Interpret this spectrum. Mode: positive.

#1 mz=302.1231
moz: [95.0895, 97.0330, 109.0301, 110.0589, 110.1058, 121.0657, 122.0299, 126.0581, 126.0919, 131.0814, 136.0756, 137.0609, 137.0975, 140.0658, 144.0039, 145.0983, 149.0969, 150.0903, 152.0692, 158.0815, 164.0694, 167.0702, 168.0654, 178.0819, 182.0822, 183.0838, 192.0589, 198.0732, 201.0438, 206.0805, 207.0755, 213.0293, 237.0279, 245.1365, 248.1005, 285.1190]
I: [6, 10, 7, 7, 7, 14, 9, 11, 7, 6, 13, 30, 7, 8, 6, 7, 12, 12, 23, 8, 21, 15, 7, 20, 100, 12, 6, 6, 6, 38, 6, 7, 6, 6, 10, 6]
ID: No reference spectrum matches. No formula scored well. Small ions: 158.0815 C7H12NO3+, 126.0919 C7H12NO+. RT = 2.1 min

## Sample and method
Sample origin: Acer (maple)
Instrument: maXis
This injection: material: maple leaves; method: maXis Q-TOF, C18, positive ESI; extract: DCM:MeOH 2:1
Dataset: 3DAtta texana fungus garden
Tags: Atta texana, Fungus-growing Atta texana
